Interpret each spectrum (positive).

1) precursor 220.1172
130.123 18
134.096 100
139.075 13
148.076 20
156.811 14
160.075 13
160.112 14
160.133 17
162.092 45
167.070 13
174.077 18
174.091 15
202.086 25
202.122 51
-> Ion formula probably C9H18NO5+. A better scan would help confirm this. It comes off at 0.8 min.

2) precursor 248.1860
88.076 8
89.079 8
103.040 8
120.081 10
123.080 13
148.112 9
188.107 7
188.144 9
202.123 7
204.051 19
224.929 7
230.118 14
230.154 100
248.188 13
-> Ion formula C12H26NO4+; adduct and structure open. A better scan would help confirm this. It comes off at 0.8 min.

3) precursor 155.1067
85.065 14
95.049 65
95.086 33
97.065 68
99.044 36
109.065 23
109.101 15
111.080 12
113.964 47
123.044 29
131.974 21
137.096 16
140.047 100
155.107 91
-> C9H15O2+; most likely C9H14O2 as [M+H]+. No structure assigned. (p = 0.85). It comes off at 0.9 min.
Fragment ions: 85.065 C5H9O+; 95.049 C6H7O+; 95.086 C7H11+; 97.065 C6H9O+; 99.044 C5H7O2+; 109.065 C7H9O+; 109.101 C8H13+; 111.080 C7H11O+; 137.096 C9H13O+; 155.107 C9H15O2+ precursor

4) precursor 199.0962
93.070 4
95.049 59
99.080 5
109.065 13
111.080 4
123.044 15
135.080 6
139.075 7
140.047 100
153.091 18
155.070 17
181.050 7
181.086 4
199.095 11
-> C10H15O4+; most likely C10H14O4 as [M+H]+. No structure assigned. A better scan would help confirm this. (p = 0.72). It comes off at 0.9 min.
Fragment ions: 95.049 C6H7O+; 99.080 C6H11O+; 109.065 C7H9O+; 111.080 C7H11O+; 123.044 C7H7O2+; 139.075 C8H11O2+; 140.047 C7H8O3+•; 153.091 C9H13O2+; 155.070 C8H11O3+; 181.086 C10H13O3+; 199.095 C10H15O4+ precursor

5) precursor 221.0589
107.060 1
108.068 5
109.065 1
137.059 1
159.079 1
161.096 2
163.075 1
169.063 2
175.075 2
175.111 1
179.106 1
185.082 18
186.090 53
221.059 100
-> C10H10ClN4+; most likely C10H9ClN4 as [M+H]+. No structure assigned. A better scan would help confirm this. (p = 0.91). It comes off at 1.0 min.
Fragment ions: 185.082 C10H9N4+; 186.090 C10H10N4+•; 221.059 C10H10ClN4+ precursor
Structure candidates for C10H9ClN4 [M+H]+, most likely first: 0.26 4-N-(6-chloropyridazin-3-yl)benzene-1,4-diamine, Nc1ccc(Nc2ccc(Cl)nn2)cc1; 0.04 4-N-(5-chloropyrimidin-2-yl)benzene-1,4-diamine, Nc1ccc(Nc2ncc(Cl)cn2)cc1; 0.03 Nc1ccc(Nc2nccc(Cl)n2)cc1 (in silico); 0.67 other

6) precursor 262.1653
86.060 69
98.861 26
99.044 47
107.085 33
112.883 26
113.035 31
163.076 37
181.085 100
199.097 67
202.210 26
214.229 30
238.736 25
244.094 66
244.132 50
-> Ion formula probably C12H24NO5+. (p = 0.60). It comes off at 1.0 min.
Fragment ions: 86.060 C4H8NO+; 99.044 C5H7O2+; 107.085 C8H11+; 163.076 C10H11O2+; 181.085 C10H13O3+; 199.097 C10H15O4+
Structure candidates for C12H20O5 [M+NH4]+, most likely first: 0.24 CCOC1OC(C(=O)O)=CC(C)C1CCCO; 0.76 other

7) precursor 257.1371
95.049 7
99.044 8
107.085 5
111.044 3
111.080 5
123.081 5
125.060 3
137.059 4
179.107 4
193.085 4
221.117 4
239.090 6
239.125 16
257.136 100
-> Losses from the precursor: 2 H2O to 221.117. Low-mass fragments fit 125.060 C7H9O2+, 111.080 C7H11O+, 111.044 C6H7O2+, 107.085 C8H11+, 99.044 C5H7O2+, 95.049 C6H7O+. No confident formula. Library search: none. It comes off at 1.0 min.

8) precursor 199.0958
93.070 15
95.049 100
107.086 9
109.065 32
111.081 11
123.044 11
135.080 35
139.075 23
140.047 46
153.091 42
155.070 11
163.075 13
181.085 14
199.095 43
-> Ion formula probably C10H15O4+. A better scan would help confirm this. (p = 0.75). It comes off at 1.0 min.
Fragment ions: 93.070 C7H9+; 95.049 C6H7O+; 107.086 C8H11+; 109.065 C7H9O+; 111.081 C7H11O+; 123.044 C7H7O2+; 139.075 C8H11O2+; 140.047 C7H8O3+•; 153.091 C9H13O2+; 155.070 C8H11O3+; 163.075 C10H11O2+; 181.085 C10H13O3+; 199.095 C10H15O4+ precursor

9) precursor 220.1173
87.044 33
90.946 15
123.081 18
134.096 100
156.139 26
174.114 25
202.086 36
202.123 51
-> Ion formula probably C9H18NO5+. A better scan would help confirm this. It comes off at 1.0 min.

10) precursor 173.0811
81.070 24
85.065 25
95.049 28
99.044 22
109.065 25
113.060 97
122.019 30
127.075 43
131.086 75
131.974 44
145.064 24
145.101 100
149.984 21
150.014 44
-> C8H13O4+; most likely C8H12O4 as [M+H]+. No structure assigned. It comes off at 1.1 min.

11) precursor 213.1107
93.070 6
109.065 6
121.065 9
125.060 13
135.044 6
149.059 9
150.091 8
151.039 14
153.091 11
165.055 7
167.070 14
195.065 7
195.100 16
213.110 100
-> Ion formula probably C9H18NaO4+. A better scan would help confirm this. (p = 0.66). It comes off at 1.1 min.
Fragment ions: 93.070 C7H9+; 109.065 C7H9O+; 121.065 C8H9O+; 125.060 C7H9O2+; 153.091 C9H13O2+; 195.100 C9H16NaO3+; 213.110 C9H18NaO4+ precursor

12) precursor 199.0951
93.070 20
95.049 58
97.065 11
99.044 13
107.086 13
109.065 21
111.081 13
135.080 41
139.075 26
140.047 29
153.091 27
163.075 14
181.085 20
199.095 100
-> Losses from the precursor: H2O to 181.085, 2 H2O to 163.075. Low-mass fragments fit 153.091 C9H13O2+, 111.081 C7H11O+, 109.065 C7H9O+, 107.086 C8H11+, 99.044 C5H7O2+, 97.065 C6H9O+, 95.049 C6H7O+, 93.070 C7H9+. No confident formula. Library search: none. It comes off at 1.1 min.

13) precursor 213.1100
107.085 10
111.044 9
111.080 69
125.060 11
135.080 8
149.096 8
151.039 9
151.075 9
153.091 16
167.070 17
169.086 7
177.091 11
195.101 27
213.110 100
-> C9H18NaO4+; most likely C9H18O4 as [M+Na]+. No structure assigned. A better scan would help confirm this. (p = 0.74). It comes off at 1.2 min.
Fragment ions: 107.085 C8H11+; 111.044 C6H7O2+; 111.080 C7H11O+; 125.060 C7H9O2+; 153.091 C9H13O2+; 213.110 C9H18NaO4+ precursor

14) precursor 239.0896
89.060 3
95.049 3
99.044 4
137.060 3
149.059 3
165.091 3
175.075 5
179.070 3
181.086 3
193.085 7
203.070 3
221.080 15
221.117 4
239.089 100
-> C10H16NaO5+; most likely C10H16O5 as [M+Na]+. No structure assigned. A better scan would help confirm this. (p = 0.80). It comes off at 1.2 min.
Fragment ions: 89.060 C4H9O2+; 95.049 C6H7O+; 99.044 C5H7O2+; 137.060 C8H9O2+; 149.059 C9H9O2+; 165.091 C10H13O2+; 179.070 C10H11O3+; 181.086 C10H13O3+; 239.089 C10H16NaO5+ precursor

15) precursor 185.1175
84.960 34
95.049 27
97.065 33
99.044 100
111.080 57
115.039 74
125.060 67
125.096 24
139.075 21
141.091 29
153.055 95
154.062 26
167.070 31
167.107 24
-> C10H17O3+; most likely C10H16O3 as [M+H]+. No structure assigned. (p = 0.80). It comes off at 1.2 min.
Fragment ions: 95.049 C6H7O+; 97.065 C6H9O+; 99.044 C5H7O2+; 111.080 C7H11O+; 115.039 C5H7O3+; 125.060 C7H9O2+; 139.075 C8H11O2+; 141.091 C8H13O2+; 167.107 C10H15O2+

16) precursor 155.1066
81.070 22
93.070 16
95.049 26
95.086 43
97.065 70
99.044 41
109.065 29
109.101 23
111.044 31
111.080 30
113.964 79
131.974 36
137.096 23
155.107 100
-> C9H15O2+; most likely C9H14O2 as [M+H]+. No structure assigned. (p = 0.85). It comes off at 1.3 min.
Fragment ions: 81.070 C6H9+; 93.070 C7H9+; 95.049 C6H7O+; 95.086 C7H11+; 97.065 C6H9O+; 99.044 C5H7O2+; 109.065 C7H9O+; 109.101 C8H13+; 111.044 C6H7O2+; 111.080 C7H11O+; 137.096 C9H13O+; 155.107 C9H15O2+ precursor

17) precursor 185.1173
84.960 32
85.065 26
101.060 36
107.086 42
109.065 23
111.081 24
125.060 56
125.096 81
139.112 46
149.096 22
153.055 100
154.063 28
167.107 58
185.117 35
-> C10H17O3+; most likely C10H16O3 as [M+H]+. No structure assigned. (p = 0.77). It comes off at 1.3 min.
Fragment ions: 85.065 C5H9O+; 101.060 C5H9O2+; 107.086 C8H11+; 109.065 C7H9O+; 111.081 C7H11O+; 125.060 C7H9O2+; 139.112 C9H15O+; 149.096 C10H13O+; 167.107 C10H15O2+; 185.117 C10H17O3+ precursor

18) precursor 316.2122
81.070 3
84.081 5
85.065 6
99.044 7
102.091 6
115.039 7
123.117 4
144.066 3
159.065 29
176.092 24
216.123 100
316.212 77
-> Tentatively COC(=O)CCC(=O)OCCN1C(C)(C)CC(O)CC1(C)C (C16H29NO5, [M+H]+). (p = 0.66). It comes off at 1.4 min.
Fragment ions: 84.081 C5H10N+; 85.065 C5H9O+; 99.044 C5H7O2+; 102.091 C5H12NO+; 115.039 C5H7O3+; 123.117 C9H15+; 159.065 C7H11O4+; 176.092 C7H14NO4+; 216.123 C10H18NO4+; 316.212 C16H30NO5+ precursor
Structure candidates for C16H29NO5 [M+H]+, most likely first: 0.66 COC(=O)CCC(=O)OCCN1C(C)(C)CC(O)CC1(C)C; 0.06 C=C(CC(=O)OC)OOCCN1C(C)(C)CC(O)CC1(C)C; 0.03 COC(=O)CCC(=O)OCCN1C(C)(C)CCC(O)C1(C)C; 0.25 other

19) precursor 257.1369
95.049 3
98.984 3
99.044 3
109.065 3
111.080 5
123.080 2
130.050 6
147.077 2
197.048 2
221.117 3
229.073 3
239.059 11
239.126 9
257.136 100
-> Ion formula probably C11H22NaO5+. A better scan would help confirm this. (p = 0.63). It comes off at 1.4 min.
Fragment ions: 95.049 C6H7O+; 99.044 C5H7O2+; 109.065 C7H9O+; 111.080 C7H11O+; 239.126 C11H20NaO4+; 257.136 C11H22NaO5+ precursor

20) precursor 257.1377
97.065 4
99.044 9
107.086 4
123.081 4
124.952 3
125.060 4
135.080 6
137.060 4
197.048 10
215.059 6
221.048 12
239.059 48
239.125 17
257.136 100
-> Low-mass fragments fit 137.060 C8H9O2+, 125.060 C7H9O2+, 107.086 C8H11+, 99.044 C5H7O2+, 97.065 C6H9O+. No confident formula. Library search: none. It comes off at 1.5 min.

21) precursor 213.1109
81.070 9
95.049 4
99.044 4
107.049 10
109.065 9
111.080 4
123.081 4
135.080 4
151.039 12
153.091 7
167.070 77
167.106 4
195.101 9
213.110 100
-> Losses from the precursor: H2O to 195.101. Low-mass fragments fit 153.091 C9H13O2+, 111.080 C7H11O+, 109.065 C7H9O+, 107.049 C7H7O+, 99.044 C5H7O2+, 95.049 C6H7O+, 81.070 C6H9+. No confident formula. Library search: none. It comes off at 1.5 min.

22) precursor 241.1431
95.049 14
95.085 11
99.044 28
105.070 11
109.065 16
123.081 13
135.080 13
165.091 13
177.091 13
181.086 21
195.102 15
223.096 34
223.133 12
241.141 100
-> Losses from the precursor: H2O to 223.133, C2H6O to 195.102, C6H10O4 to 95.085. Low-mass fragments fit 109.065 C7H9O+, 105.070 C8H9+, 99.044 C5H7O2+, 95.085 C7H11+, 95.049 C6H7O+. No confident formula. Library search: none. It comes off at 1.6 min.

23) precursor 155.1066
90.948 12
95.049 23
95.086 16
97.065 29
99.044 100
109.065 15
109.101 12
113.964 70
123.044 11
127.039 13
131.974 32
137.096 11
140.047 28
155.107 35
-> C9H15O2+; most likely C9H14O2 as [M+H]+. No structure assigned. (p = 0.84). It comes off at 1.6 min.
Fragment ions: 95.049 C6H7O+; 95.086 C7H11+; 97.065 C6H9O+; 99.044 C5H7O2+; 109.065 C7H9O+; 109.101 C8H13+; 137.096 C9H13O+; 155.107 C9H15O2+ precursor

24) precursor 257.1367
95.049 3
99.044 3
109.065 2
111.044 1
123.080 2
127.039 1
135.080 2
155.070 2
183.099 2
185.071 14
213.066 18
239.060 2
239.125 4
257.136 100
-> Ion formula probably C11H22NaO5+. A better scan would help confirm this. It comes off at 1.7 min.

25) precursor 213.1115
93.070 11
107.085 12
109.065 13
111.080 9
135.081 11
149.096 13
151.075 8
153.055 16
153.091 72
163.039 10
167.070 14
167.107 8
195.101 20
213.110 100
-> Losses from the precursor: H2O to 195.101, C2H6O to 167.070, C2H4O2 to 153.091, CH2O2 + H2O to 149.096. Tentative formulas, best first: C11H17O4+ (score 0.89, explains 95%). Under C11H17O4+: assigned ions: 195.101 C11H15O3+, 167.107 C10H15O2+, 167.070 C9H11O3+, 153.091 C9H13O2+, 153.055 C8H9O3+, 151.075 C9H11O2+, 149.096 C10H13O+, 111.080 C7H11O+, 109.065 C7H9O+, 107.085 C8H11+, 93.070 C7H9+. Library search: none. It comes off at 1.7 min.

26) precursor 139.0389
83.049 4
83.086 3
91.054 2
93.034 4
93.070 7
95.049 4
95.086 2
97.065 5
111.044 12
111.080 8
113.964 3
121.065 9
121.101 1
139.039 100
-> Ion formula C7H7O3+; adduct and structure open. It comes off at 1.7 min.

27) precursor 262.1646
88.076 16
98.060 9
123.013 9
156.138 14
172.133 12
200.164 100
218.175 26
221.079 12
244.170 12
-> Ion formula C12H24NO5+; adduct and structure open. A better scan would help confirm this. (p = 0.95). It comes off at 1.9 min.
Fragment ions: 88.076 C4H10NO+; 98.060 C5H8NO+; 156.138 C9H18NO+; 172.133 C9H18NO2+; 200.164 C11H22NO2+; 218.175 C11H24NO3+

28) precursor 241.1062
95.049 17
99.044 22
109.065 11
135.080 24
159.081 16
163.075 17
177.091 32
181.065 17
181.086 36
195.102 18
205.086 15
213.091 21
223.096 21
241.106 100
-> Losses from the precursor: H2O to 223.096, CH2O2 to 195.102, C2H4O2 to 181.086, CH2O2 + H2O to 177.091. Tentative formulas, best first: C12H17O5+ (score 0.88, explains 85%). Top candidate: [M+H]+ of C12H16O5. Under C12H17O5+: peaks explained: 223.096 C12H15O4+, 205.086 C12H13O3+, 195.102 C11H15O3+, 181.086 C10H13O3+, 177.091 C11H13O2+, 163.075 C10H11O2+, 159.081 C11H11O+, 109.065 C7H9O+, 99.044 C5H7O2+, 95.049 C6H7O+. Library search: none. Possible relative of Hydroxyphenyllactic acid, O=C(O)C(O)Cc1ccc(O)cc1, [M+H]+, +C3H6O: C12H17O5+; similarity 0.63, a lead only. It comes off at 1.9 min.

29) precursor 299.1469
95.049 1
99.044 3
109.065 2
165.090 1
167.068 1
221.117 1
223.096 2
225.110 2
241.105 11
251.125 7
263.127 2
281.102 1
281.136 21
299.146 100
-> C13H24NaO6+; most likely C13H24O6 as [M+Na]+. No structure assigned. (p = 0.89). It comes off at 1.9 min.
Fragment ions: 95.049 C6H7O+; 99.044 C5H7O2+; 109.065 C7H9O+; 165.090 C8H14NaO2+; 167.068 C7H12NaO3+; 221.117 C13H17O3+; 225.110 C10H18NaO4+; 241.105 C10H18NaO5+; 251.125 C12H20NaO4+; 281.136 C13H22NaO5+; 299.146 C13H24NaO6+ precursor

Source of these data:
Study organism: Homo sapiens
Mass spectrometer: Q Exactive
Run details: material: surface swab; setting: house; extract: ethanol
Study: Homechem LCMS data
Accession: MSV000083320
